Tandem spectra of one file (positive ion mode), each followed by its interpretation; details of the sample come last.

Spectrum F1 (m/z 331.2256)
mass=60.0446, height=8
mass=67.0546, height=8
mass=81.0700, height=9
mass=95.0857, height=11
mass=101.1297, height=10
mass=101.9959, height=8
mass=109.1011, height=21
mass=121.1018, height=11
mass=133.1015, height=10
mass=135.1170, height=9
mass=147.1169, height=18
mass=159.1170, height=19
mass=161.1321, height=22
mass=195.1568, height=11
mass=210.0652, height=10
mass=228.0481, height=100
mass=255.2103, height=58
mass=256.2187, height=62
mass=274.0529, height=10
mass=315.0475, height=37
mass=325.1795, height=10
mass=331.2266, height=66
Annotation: Composition C21H31O3+; not identified further. Retention time: 259 s.
Peak assignments: 331.2266: precursor; 256.2187: C19H28+•; 255.2103: C19H27+; 161.1321: C12H17+; 159.1170: C12H15+; 147.1169: C11H15+; 135.1170: C10H15+; 133.1015: C10H13+; 121.1018: C9H13+; 109.1011: C8H13+; 95.0857: C7H11+; 81.0700: C6H9+; 67.0546: C5H7+

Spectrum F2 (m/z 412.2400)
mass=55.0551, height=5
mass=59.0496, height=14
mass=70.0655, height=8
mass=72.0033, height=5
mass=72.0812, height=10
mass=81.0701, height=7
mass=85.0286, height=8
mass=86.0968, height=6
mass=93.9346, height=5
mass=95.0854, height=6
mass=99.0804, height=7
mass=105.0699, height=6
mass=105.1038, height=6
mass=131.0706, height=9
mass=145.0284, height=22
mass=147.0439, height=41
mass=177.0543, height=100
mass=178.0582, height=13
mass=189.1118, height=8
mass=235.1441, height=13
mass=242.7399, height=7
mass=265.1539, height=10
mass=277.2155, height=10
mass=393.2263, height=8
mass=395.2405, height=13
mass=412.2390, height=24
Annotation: Fragments with one fitting formula: 131.0706 C6H11O3+, 105.0699 C8H9+, 99.0804 C6H11O+, 95.0854 C7H11+, 86.0968 C5H12N+, 85.0286 C4H5O2+, 81.0701 C6H9+, 72.0812 C4H10N+, 70.0655 C4H8N+, 59.0496 C3H7O+. Retention time: 222 s.

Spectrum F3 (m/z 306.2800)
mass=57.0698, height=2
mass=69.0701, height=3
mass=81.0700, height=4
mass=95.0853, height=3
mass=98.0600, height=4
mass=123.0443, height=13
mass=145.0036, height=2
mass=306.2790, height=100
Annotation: Tentative composition C20H36NO+. A better scan would help confirm this. Retention time: 349 s.
Possible structures for C20H35NO [M+H]+ (probability): 2-[(8Z,11Z)-heptadeca-8,11-dienyl]-4,5-dihydro-1,3-oxazole, CCCCCC=CCC=CCCCCCCCC1=NCCO1 (0.22); not listed (0.78)
Peak assignments: 306.2790: precursor; 98.0600: C5H8NO+; 95.0853: C7H11+; 81.0700: C6H9+; 69.0701: C5H9+; 57.0698: C4H9+

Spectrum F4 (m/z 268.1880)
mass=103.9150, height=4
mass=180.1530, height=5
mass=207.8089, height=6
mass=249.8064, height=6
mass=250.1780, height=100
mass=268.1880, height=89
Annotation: Tentative composition C13H27NNaO3+. Retention time: 280 s.
Peak assignments: 268.1880: precursor; 250.1780: C13H25NNaO2+

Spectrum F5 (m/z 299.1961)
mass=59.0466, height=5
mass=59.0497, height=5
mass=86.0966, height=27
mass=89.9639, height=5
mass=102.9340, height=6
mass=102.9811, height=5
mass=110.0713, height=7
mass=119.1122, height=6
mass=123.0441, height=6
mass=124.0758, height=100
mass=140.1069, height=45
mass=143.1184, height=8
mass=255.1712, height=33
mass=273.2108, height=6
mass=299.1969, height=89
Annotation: Tentative composition C15H27N2O4+. Another ion of the same compound would help confirm this. Retention time: 170 s.
Peak assignments: 299.1969: precursor; 255.1712: C13H23N2O3+; 143.1184: C7H15N2O+; 140.1069: C8H14NO+; 124.0758: C7H10NO+; 123.0441: C7H7O2+; 86.0966: C5H12N+; 59.0497: C3H7O+

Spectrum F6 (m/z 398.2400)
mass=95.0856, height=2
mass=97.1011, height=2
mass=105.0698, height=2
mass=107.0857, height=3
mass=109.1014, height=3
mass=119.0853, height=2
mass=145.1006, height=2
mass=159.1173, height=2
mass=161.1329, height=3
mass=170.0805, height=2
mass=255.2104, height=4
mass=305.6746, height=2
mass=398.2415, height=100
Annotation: [M+Na]+ of C21H33N3O3; best candidate, uncertain: CC(C)(C)C(=O)Nc1cc(NC(=O)C(C)(C)C)cc(NC(=O)C(C)(C)C)c1. Another ion of the same compound would help confirm this. Retention time: 313 s.
Peak assignments: 398.2415: precursor; 255.2104: C19H27+; 170.0805: C8H12NO3+; 161.1329: C12H17+; 159.1173: C12H15+; 145.1006: C11H13+; 119.0853: C9H11+; 109.1014: C8H13+; 107.0857: C8H11+; 105.0698: C8H9+; 97.1011: C7H13+; 95.0856: C7H11+

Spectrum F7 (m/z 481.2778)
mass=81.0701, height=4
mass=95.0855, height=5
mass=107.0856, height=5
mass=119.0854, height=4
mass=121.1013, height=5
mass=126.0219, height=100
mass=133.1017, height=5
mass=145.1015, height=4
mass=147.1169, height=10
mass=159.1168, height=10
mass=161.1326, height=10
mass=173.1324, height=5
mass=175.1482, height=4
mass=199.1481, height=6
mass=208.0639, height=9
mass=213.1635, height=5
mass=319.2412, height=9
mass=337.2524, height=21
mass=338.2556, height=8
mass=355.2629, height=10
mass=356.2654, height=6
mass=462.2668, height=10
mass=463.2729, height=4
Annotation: Fragments with one fitting formula: 173.1324 C13H17+, 161.1326 C12H17+, 159.1168 C12H15+, 147.1169 C11H15+, 133.1017 C10H13+, 107.0856 C8H11+. Retention time: 220 s.

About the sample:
Organism or sample type: Mus musculus
Instrument: Q Exactive
Study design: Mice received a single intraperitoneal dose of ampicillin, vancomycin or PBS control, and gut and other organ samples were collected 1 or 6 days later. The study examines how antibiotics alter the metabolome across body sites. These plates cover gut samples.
Extract: methanol-water (1:1)
Method: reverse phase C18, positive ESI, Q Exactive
Title: ABX 3D Mouse Plates 1-16
